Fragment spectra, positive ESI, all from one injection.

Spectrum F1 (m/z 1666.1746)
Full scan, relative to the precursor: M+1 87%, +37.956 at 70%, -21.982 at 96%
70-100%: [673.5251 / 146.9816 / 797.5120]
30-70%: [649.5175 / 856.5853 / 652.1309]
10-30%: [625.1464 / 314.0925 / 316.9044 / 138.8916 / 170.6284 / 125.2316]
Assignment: The ion is C94H168N2NaO16P2+. Another ion of the same compound would help confirm this. Much of the strong signal is not assigned to this ion. Retention time: 633 s. Energy setting: 27.5.

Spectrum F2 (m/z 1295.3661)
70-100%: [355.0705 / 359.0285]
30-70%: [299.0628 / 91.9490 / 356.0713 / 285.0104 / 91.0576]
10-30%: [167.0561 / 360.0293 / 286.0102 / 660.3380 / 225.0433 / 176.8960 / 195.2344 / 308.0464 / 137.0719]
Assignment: Reads as siloxane background ion. (p = 0.95). Retention time: 859 s. Energy setting: 27.5.

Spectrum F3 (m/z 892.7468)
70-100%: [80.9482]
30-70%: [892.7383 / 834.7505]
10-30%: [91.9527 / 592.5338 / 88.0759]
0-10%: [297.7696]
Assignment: Tentative composition C56H100NaO6+. What was isolated is the M+1 isotope of that ion. The spectrum may be mixed. Retention time: 1242 s. Energy setting: 27.5.

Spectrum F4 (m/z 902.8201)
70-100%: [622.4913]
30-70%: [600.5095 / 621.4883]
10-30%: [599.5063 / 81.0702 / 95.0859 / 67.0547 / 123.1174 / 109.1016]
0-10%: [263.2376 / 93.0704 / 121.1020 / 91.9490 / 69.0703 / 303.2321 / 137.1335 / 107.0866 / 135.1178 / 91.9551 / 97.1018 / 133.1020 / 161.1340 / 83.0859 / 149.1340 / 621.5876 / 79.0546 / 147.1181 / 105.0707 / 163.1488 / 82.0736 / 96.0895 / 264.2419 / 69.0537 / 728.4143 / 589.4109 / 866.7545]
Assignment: Unassigned. The spectrum may be mixed. Retention time: 1194 s. Energy setting: 27.5.

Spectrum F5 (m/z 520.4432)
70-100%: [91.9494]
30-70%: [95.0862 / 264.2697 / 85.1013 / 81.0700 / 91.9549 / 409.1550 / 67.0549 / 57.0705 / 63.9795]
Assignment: Tentative composition C33H59O4+. What was isolated is the M+1 isotope of that ion. (p = 0.74). Retention time: 1129 s. Energy setting: 27.5.

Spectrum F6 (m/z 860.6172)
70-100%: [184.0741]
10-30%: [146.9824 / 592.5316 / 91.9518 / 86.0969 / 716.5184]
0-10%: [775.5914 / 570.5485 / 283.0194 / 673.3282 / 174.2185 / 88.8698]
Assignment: Tentative composition C50H87NO8P+. Likely class: Glycerophospholipids. (p = 0.88) The spectrum may be mixed. Retention time: 572 s. Energy setting: 27.5.
Fragment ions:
716.5184: C43H73O6P+•
592.5316: C37H70NO4+
570.5485: C35H72NO4+
184.0741: C5H15NO4P+
86.0969: C5H12N+

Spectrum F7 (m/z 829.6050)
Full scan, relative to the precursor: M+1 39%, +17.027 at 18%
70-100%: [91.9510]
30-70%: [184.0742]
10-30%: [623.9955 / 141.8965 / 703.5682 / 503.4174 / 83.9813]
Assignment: Tentative composition C45H86N2O9P+. Much of the strong signal is not assigned to this ion. Retention time: 722 s. Energy setting: 27.5.

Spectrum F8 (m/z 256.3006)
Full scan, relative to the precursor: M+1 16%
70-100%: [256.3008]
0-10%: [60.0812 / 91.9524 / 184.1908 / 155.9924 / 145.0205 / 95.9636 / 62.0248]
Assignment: Tentative composition C17H38N+. Retention time: 1042 s. Energy setting: 27.5.

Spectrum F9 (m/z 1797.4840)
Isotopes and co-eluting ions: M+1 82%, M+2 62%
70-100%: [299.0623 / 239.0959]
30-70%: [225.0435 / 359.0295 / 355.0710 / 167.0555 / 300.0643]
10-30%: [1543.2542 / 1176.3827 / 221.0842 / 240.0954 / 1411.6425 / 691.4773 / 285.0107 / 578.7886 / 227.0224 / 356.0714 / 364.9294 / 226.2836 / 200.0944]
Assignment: Reads as siloxane background ion. (p = 0.95). Retention time: 1234 s. Energy setting: 27.5.

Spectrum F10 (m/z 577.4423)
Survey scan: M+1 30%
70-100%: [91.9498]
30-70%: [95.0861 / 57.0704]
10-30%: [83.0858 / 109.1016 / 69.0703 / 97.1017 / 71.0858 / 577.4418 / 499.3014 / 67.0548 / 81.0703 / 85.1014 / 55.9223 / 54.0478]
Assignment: The ion is C33H62NaO6+. Another ion of the same compound would help confirm this. (p = 0.91). Retention time: 630 s. Energy setting: 27.5.
Fragment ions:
577.4418: C33H62NaO6+ precursor
109.1016: C8H13+
97.1017: C7H13+
95.0861: C7H11+
85.1014: C6H13+
83.0858: C6H11+
81.0703: C6H9+
71.0858: C5H11+
69.0703: C5H9+
67.0548: C5H7+
57.0704: C4H9+

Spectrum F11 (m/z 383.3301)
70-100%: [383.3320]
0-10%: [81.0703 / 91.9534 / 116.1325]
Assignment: Tentative composition C27H43O+. (p = 0.62). Retention time: 1194 s. Energy setting: 27.5.
Fragment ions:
383.3320: C27H43O+ precursor
81.0703: C6H9+

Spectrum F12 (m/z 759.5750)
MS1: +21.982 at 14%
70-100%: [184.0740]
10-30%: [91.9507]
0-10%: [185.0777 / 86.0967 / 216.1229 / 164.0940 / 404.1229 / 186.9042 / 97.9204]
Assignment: Probably PC 34:2, C42H80NO8P, as [M+H]+. What was isolated is the M+1 isotope of that ion. (p = 0.82). Retention time: 813 s. Energy setting: 27.5.

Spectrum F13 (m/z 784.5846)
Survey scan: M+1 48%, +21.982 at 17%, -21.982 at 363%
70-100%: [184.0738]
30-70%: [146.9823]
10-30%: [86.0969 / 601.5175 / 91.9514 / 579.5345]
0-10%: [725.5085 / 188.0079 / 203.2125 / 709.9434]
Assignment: Tentative composition C42H84NNaO8P+. (p = 0.63). Retention time: 762 s. Energy setting: 27.5.
Fragment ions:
725.5085: C39H75NaO8P+ loss of C3H9N
188.0079: C4H8NNaO4P+
146.9823: C2H5NaO4P+
86.0969: C5H12N+

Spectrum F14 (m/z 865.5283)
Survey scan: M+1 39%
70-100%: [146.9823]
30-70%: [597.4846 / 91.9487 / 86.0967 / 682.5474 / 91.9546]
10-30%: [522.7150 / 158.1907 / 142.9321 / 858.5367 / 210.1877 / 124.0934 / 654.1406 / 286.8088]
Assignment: Unknown. Retention time: 572 s. Energy setting: 27.5.

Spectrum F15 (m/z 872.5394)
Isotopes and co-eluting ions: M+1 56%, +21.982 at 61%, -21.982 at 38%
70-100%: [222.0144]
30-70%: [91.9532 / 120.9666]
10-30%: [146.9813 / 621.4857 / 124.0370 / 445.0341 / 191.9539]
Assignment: Tentative composition C47H80NNaO10P+. Another ion of the same compound would help confirm this. (p = 0.61). Retention time: 604 s. Energy setting: 27.5.
Fragment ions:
222.0144: C4H10NNaO6P+
146.9813: C2H5NaO4P+
124.0370: C4H7NNaO2+

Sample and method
Instrument: Thermo Q Exactive Orbitrap
Study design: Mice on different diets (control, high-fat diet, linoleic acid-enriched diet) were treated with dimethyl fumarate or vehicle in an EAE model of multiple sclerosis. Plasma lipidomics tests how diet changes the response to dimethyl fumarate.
Run type: pooled QC
Run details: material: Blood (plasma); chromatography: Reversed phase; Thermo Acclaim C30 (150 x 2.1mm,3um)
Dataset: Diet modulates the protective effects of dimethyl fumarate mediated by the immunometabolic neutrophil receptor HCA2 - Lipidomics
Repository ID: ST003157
